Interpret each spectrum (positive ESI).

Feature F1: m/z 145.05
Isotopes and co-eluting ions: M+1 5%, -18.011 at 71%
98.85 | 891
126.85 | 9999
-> Best ion formula, uncertain: C6H9O4+. This spectrum alone may not be enough to confirm it. Observed at 50.2 min. Energy setting: 35.

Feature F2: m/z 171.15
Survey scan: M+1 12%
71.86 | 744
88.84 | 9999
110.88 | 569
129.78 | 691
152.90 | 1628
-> Best ion formula, uncertain: C9H19N2O+. This spectrum alone may not be enough to confirm it. Observed at 50.4 min. Energy setting: 35.

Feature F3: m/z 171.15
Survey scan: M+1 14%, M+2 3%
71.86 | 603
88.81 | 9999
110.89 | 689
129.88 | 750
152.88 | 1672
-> Best ion formula, uncertain: C9H19N2O+. This spectrum alone may not be enough to confirm it. Observed at 51.0 min. Energy setting: 35.

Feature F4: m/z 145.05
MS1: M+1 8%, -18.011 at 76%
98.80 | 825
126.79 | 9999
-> Best ion formula, uncertain: C6H9O4+. This spectrum alone may not be enough to confirm it. Observed at 51.2 min. Energy setting: 35.

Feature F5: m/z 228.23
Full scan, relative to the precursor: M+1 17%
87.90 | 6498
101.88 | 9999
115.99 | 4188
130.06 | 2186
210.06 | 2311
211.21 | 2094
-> Best ion formula, uncertain: C14H30NO+. This spectrum alone may not be enough to confirm it. Observed at 52.1 min. Energy setting: 35.

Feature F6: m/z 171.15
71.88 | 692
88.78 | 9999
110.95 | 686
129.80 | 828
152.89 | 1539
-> Best ion formula, uncertain: C9H19N2O+. This spectrum alone may not be enough to confirm it. Observed at 52.3 min. Energy setting: 35.

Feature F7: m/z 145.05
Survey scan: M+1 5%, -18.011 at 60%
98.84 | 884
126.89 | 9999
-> Best ion formula, uncertain: C6H9O4+. This spectrum alone may not be enough to confirm it. Observed at 52.4 min. Energy setting: 35.

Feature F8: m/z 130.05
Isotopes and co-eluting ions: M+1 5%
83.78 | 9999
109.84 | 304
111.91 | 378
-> Best ion formula, uncertain: C5H8NO3+. This spectrum alone may not be enough to confirm it. Observed at 52.7 min. Energy setting: 35.

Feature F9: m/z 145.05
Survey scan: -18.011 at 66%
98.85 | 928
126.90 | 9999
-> Best ion formula, uncertain: C6H9O4+. This spectrum alone may not be enough to confirm it. Observed at 53.3 min. Energy setting: 35.

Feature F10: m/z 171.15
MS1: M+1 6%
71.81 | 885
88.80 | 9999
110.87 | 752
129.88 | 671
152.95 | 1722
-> Best ion formula, uncertain: C9H19N2O+. This spectrum alone may not be enough to confirm it. Observed at 53.3 min. Energy setting: 35.

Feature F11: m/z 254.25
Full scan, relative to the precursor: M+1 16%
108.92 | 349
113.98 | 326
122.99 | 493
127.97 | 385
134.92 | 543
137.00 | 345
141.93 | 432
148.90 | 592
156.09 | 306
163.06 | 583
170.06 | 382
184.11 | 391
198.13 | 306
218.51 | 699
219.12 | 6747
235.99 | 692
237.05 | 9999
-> Best ion formula, uncertain: C16H32NO+. This spectrum alone may not be enough to confirm it. Observed at 54.2 min. Energy setting: 35.

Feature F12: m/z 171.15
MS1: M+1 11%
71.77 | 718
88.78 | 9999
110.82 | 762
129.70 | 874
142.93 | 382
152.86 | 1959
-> Best ion formula, uncertain: C9H19N2O+. This spectrum alone may not be enough to confirm it. Observed at 54.6 min. Energy setting: 35.

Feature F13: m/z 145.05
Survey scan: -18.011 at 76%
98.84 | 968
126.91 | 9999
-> Best ion formula, uncertain: C6H9O4+. This spectrum alone may not be enough to confirm it. Observed at 55.1 min. Energy setting: 35.

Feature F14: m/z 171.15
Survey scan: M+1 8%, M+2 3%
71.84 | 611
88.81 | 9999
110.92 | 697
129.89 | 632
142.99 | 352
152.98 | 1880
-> Best ion formula, uncertain: C9H19N2O+. This spectrum alone may not be enough to confirm it. Observed at 55.2 min. Energy setting: 35.

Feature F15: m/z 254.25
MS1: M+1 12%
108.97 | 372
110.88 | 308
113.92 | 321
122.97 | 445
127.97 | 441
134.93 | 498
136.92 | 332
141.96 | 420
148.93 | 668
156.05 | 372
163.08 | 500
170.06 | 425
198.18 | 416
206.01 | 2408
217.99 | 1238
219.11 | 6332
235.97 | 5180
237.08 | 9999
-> Best ion formula, uncertain: C16H32NO+. This spectrum alone may not be enough to confirm it. Observed at 55.3 min. Energy setting: 35.

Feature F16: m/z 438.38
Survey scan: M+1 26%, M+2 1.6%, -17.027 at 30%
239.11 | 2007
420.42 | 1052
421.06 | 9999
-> Best ion formula, uncertain: C23H52NO6+. This spectrum alone may not be enough to confirm it. Observed at 56.8 min. Energy setting: 35.

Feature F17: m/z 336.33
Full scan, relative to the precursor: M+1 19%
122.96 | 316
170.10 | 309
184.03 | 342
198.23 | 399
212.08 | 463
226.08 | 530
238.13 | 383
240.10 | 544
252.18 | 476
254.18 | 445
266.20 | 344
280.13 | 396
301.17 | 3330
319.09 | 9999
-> Best ion formula, uncertain: C22H42NO+. This spectrum alone may not be enough to confirm it. Observed at 57.3 min. Energy setting: 35.

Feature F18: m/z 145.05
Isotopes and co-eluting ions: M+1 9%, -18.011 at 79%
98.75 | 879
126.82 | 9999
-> Best ion formula, uncertain: C6H9O4+. This spectrum alone may not be enough to confirm it. Observed at 57.7 min. Energy setting: 35.

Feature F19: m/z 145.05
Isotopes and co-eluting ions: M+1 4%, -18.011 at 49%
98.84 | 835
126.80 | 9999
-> Best ion formula, uncertain: C6H9O4+. This spectrum alone may not be enough to confirm it. Observed at 58.2 min. Energy setting: 35.

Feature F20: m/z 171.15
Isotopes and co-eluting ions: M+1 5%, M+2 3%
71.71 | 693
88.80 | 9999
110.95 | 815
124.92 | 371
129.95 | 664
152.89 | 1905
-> Best ion formula, uncertain: C9H19N2O+. This spectrum alone may not be enough to confirm it. Observed at 58.3 min. Energy setting: 35.

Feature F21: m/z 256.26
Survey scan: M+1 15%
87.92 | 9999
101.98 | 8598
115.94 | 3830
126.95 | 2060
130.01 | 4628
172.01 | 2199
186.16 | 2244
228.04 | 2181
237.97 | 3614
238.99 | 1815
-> Best ion formula, uncertain: C16H34NO+. This spectrum alone may not be enough to confirm it. Observed at 59.5 min. Energy setting: 35.

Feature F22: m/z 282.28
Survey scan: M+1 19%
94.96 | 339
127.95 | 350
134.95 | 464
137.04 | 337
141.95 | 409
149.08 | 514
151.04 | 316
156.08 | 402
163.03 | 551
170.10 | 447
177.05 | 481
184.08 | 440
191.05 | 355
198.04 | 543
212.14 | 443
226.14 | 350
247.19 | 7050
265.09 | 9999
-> Best ion formula, uncertain: C18H36NO+. This spectrum alone may not be enough to confirm it. Observed at 61.2 min. Energy setting: 35.

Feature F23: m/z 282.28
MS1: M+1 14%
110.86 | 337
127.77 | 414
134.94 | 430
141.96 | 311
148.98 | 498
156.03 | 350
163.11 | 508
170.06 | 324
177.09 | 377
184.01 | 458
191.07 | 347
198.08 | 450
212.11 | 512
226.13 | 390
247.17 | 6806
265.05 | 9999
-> Best ion formula, uncertain: C18H36NO+. This spectrum alone may not be enough to confirm it. Observed at 62.3 min. Energy setting: 35.

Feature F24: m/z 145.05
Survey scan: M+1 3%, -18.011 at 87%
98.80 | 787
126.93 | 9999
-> Best ion formula, uncertain: C6H9O4+. This spectrum alone may not be enough to confirm it. Observed at 62.6 min. Energy setting: 35.

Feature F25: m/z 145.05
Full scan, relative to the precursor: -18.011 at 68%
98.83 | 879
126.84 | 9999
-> Best ion formula, uncertain: C6H9O4+. This spectrum alone may not be enough to confirm it. Observed at 63.9 min. Energy setting: 35.

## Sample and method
Species named by the depositors: Solanum lycopersicum
MS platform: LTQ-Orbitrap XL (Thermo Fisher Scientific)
Sample: organism: Solanum lycopersicum; isolate: KTP001; dev stage: stage 3 fruit; tissue: fruit
Title: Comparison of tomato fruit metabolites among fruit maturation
